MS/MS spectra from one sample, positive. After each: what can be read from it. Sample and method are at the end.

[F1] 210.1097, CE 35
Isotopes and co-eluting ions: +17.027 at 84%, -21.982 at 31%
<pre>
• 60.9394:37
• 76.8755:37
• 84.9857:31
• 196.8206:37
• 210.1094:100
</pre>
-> Ion formula probably C9H17NNaO3+. A better scan would help confirm this. Some main peaks are unassigned, so the spectrum may be mixed. Eluted at 2.4 min.

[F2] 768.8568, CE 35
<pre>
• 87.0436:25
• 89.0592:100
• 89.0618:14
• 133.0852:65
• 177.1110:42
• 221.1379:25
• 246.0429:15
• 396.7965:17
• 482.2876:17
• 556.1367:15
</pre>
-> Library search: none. No formula scored well. Eluted at 2.5 min.

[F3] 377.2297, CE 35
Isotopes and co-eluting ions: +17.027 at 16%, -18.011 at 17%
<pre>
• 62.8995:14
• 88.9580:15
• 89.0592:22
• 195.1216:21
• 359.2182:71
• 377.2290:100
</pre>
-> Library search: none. Tentative formulas, best first: C20H34NaO5+ (score 0.27, explains 70%). Precursor loses H2O to 359.2182. Eluted at 2.5 min.

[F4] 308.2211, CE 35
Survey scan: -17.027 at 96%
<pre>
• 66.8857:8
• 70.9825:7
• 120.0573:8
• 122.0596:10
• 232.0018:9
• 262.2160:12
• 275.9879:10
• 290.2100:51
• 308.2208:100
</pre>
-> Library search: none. No formula scored well. Precursor loses H2O to 290.2100, CH2O2 to 262.2160. Eluted at 2.5 min.

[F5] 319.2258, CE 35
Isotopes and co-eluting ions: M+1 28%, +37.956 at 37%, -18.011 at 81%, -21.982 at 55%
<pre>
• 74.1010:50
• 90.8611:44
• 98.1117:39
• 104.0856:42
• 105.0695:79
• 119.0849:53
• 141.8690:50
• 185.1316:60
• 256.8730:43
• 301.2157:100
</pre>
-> Fragment formulas: 185.1316 C14H17+, 105.0695 C8H9+. Composition C20H31O3+; not identified further. Eluted at 2.5 min.

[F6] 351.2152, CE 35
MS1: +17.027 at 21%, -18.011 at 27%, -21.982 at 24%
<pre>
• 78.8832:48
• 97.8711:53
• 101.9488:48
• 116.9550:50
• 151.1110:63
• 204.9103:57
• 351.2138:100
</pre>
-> Tentatively the lipid FA 20:5;O3 (C20H30O5, [M+H]+). Eluted at 2.5 min.

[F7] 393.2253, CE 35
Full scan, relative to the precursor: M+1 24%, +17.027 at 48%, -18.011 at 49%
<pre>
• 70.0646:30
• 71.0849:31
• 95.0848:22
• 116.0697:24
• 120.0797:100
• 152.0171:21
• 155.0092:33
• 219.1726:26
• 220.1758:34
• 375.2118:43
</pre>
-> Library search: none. No formula scored well. Eluted at 2.6 min.

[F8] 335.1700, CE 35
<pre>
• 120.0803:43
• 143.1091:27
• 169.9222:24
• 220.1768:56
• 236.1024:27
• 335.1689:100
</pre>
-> Ion formula probably C16H23N4O4+. A better scan would help confirm this. The spectrum may be mixed. Eluted at 2.7 min.

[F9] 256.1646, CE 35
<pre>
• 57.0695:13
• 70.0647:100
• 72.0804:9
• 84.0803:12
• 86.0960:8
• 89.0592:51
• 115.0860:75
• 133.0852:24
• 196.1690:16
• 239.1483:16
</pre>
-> Likely formula C12H21N3O3 ([M+H]+, ion C12H22N3O3+). Likely class: Carboxylic acids and derivatives. A better scan would help confirm this. The spectrum may be mixed. Eluted at 2.7 min.

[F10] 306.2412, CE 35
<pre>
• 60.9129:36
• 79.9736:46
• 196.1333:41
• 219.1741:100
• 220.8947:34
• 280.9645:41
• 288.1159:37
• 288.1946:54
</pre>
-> Ion formula probably C19H32NO2+. Eluted at 2.7 min.

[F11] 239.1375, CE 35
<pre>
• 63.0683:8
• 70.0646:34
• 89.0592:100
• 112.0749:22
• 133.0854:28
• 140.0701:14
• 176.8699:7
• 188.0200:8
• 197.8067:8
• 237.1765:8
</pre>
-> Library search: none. No formula scored well. The spectrum may be mixed. Eluted at 2.7 min.

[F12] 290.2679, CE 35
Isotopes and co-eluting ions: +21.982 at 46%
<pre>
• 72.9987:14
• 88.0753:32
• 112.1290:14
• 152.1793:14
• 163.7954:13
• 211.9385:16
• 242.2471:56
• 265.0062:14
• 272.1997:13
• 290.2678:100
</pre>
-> Fragment formulas: 242.2471 C15H32NO+, 88.0753 C4H10NO+. Ion formula probably C16H36NO3+. Eluted at 2.7 min.

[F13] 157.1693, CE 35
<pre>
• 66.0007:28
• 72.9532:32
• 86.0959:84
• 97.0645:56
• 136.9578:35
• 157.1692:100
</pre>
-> Likely formula C9H20N2 ([M+H]+, ion C9H21N2+). The spectrum may be mixed. Eluted at 2.7 min.

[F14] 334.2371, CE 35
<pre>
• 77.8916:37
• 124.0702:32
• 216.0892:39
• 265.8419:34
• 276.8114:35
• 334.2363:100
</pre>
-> Composition C20H32NO3+; not identified further. A better scan would help confirm this. Some main peaks are unassigned, so the spectrum may be mixed. Eluted at 2.7 min.

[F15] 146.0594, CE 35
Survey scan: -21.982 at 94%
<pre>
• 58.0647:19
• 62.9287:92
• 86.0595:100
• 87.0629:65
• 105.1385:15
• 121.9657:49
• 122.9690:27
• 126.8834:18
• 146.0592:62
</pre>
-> Ion formula probably C9H8NO+. Some main peaks are unassigned, so the spectrum may be mixed. Eluted at 2.7 min.

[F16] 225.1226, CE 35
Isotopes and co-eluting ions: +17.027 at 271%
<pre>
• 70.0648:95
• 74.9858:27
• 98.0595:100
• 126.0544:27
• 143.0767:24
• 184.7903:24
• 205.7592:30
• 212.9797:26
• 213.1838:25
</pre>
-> Likely formula C11H16N2O3 ([M+H]+, ion C11H17N2O3+). A better scan would help confirm this. Eluted at 2.8 min.

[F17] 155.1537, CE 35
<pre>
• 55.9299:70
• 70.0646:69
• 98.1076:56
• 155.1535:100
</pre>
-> Ion formula probably C9H19N2+. Eluted at 2.8 min.

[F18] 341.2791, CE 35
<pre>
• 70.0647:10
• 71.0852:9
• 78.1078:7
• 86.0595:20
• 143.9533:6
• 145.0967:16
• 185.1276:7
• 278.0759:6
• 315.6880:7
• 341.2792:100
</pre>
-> Fragment formulas: 185.1276 C9H17N2O2+, 145.0967 C6H13N2O2+, 86.0595 C4H8NO+, 71.0852 C5H11+, 70.0647 C4H8N+. Ion formula probably C19H37N2O3+. Eluted at 2.8 min.
Possible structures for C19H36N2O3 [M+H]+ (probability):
  CCCCCCCCCCCC1=[N+](CCO)CCN1CCC(=O)[O-], p=12%
  not listed, p=88%

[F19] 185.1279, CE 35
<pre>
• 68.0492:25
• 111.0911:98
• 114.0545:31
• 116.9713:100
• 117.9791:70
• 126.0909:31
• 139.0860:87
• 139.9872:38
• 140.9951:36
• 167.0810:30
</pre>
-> Likely formula C9H16N2O2 ([M+H]+, ion C9H17N2O2+). A better scan would help confirm this. The spectrum may be mixed. Eluted at 2.9 min.
Possible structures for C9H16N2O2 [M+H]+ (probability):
  N-[3-(2-oxopyrrolidin-1-yl)propyl]acetamide, CC(=O)NCCCN1CCCC1=O, p=25%
  not listed, p=75%

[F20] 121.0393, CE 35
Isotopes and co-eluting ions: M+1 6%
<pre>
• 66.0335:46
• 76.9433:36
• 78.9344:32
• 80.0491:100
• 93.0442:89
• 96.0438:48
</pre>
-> Fragment formulas: 93.0442 C5H5N2+, 66.0335 C4H4N+. Likely formula C6H4N2O ([M+H]+, ion C6H5N2O+). Some main peaks are unassigned, so the spectrum may be mixed. Eluted at 2.9 min.

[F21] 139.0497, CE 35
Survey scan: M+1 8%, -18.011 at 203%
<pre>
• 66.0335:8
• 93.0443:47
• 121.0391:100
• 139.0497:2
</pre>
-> Main product ions: 121.0391 C6H5N2O+, 93.0443 C5H5N2+. [M+H]+ of C6H6N2O2; probably Urocanic acid, O=C(O)C=Cc1cnc[nH]1 or a near isomer. Likely class: Azoles. Eluted at 2.9 min.
Possible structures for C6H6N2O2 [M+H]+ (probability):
  Urocanic acid, O=C(O)C=Cc1cnc[nH]1, p=20%
  not listed, p=80%

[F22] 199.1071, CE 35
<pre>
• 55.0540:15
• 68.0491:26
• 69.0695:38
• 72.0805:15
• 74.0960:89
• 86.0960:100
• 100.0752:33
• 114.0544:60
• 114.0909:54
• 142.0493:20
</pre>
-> Assigned ions: 114.0909 C6H12NO+, 114.0544 C5H8NO2+, 86.0960 C5H12N+, 74.0960 C4H12N+. Likely formula C9H14N2O3 ([M+H]+, ion C9H15N2O3+). Likely class: Carboxylic acids and derivatives. The spectrum may be mixed. Eluted at 2.9 min.

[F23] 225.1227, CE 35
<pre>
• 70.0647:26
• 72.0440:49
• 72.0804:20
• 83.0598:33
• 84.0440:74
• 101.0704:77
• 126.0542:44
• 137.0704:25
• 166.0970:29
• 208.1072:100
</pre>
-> Main product ions: 101.0704 C4H9N2O+, 84.0440 C4H6NO+, 72.0440 C3H6NO+. Ion formula probably C11H17N2O3+. The spectrum may be mixed. Eluted at 2.9 min.

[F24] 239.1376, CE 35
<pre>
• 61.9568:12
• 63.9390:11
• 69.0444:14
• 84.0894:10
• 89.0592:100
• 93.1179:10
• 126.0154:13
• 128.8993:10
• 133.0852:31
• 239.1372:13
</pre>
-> Composition C12H19N2O3+; not identified further. A better scan would help confirm this. Eluted at 2.9 min.
Possible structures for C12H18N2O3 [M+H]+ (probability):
  Secobarbital, C=CCC1(C(C)CCC)C(O)=NC(=O)N=C1O, p=12%
  not listed, p=88%

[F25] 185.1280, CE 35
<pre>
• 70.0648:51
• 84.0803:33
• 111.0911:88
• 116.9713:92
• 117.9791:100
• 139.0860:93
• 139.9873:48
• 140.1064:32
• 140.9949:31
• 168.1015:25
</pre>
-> Peaks explained: 139.0860 C7H11N2O+, 111.0911 C6H11N2+, 70.0648 C4H8N+. Ion formula probably C9H17N2O2+. The spectrum may be mixed. Eluted at 2.9 min.

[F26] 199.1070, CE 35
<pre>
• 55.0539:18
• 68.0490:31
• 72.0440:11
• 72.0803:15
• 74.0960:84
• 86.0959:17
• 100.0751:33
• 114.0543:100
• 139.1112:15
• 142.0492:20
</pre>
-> Peaks explained: 142.0492 C6H8NO3+, 114.0543 C5H8NO2+, 100.0751 C5H10NO+, 74.0960 C4H12N+, 68.0490 C4H6N+, 55.0539 C4H7+. Likely formula C9H14N2O3 ([M+H]+, ion C9H15N2O3+). Likely class: Carboxylic acids and derivatives. The spectrum may be mixed. Eluted at 2.9 min.

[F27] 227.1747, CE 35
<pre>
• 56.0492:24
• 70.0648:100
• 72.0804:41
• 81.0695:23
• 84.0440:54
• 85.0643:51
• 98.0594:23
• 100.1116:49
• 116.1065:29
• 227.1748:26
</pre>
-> Fragment formulas: 84.0440 C4H6NO+, 70.0648 C4H8N+. Likely formula C12H22N2O2 ([M+H]+, ion C12H23N2O2+). The spectrum may be mixed. Eluted at 2.9 min.

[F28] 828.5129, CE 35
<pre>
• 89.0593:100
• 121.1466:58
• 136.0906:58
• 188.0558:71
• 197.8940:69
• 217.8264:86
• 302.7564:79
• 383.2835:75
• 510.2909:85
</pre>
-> Ion formula probably C36H78NO19+. A better scan would help confirm this. Some main peaks are unassigned, so the spectrum may be mixed. Eluted at 2.9 min.

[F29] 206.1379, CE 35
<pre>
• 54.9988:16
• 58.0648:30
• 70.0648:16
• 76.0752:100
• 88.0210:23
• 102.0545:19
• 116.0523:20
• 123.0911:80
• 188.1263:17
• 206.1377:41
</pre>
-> Assigned ions: 188.1263 C9H18NO3+, 102.0545 C4H8NO2+, 76.0752 C3H10NO+, 58.0648 C3H8N+. [M+H]+ of C9H19NO4; a weak lead is Dexpanthenol, CC(C)(CO)C(O)C(=O)NCCCO or something close to it. Eluted at 3.0 min.

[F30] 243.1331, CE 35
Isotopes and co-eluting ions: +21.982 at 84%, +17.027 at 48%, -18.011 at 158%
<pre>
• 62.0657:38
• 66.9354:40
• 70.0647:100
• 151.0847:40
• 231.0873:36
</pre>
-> Ion formula probably C11H19N2O4+. Eluted at 3.0 min.

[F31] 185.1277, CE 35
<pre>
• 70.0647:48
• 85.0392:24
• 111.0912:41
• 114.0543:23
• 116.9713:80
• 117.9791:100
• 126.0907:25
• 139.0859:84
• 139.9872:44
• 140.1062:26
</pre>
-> Main product ions: 140.1062 C8H14NO+, 139.0859 C7H11N2O+, 126.0907 C7H12NO+, 111.0912 C6H11N2+, 85.0392 C3H5N2O+, 70.0647 C4H8N+. Ion formula probably C9H17N2O2+. Eluted at 3.0 min.

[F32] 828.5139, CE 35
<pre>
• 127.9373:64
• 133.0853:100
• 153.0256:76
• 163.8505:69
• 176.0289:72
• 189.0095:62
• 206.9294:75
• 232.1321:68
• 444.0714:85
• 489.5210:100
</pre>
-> Ion formula probably C36H78NO19+. A better scan would help confirm this. Eluted at 3.0 min.

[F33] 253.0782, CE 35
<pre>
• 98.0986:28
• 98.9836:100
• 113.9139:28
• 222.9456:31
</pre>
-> Likely formula C9H14N2O5 ([M+Na]+, ion C9H14N2NaO5+). Likely class: Carboxylic acids and derivatives. Another ion of the same compound would help confirm this. The spectrum may be mixed. Eluted at 3.0 min.

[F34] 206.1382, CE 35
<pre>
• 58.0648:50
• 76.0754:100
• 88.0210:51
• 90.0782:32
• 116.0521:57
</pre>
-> Tentatively Dexpanthenol, CC(C)(CO)C(O)C(=O)NCCCO (C9H19NO4, [M+H]+). Eluted at 3.0 min.
Possible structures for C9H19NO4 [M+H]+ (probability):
  Dexpanthenol, CC(C)(CO)C(O)C(=O)NCCCO, p=68%
  2,4-dihydroxy-N-(3-hydroxypropyl)-2,3-dimethylbutanamide, CC(CO)C(C)(O)C(=O)NCCCO, p=6%
  CC(O)CNC(=O)C(O)C(C)(C)CO (in silico), p=3%
  not listed, p=23%

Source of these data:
Sample origin: Homo sapiens
Acquired on: Obitrap ID-X Tribrid
Time: 2-10 days (fresh, pre-placement)
Material: tibial bone
Decomposition stage: Fresh
Method: HILIC, positive ESI, metabolomics
Clinical group: deceased body donor
Study: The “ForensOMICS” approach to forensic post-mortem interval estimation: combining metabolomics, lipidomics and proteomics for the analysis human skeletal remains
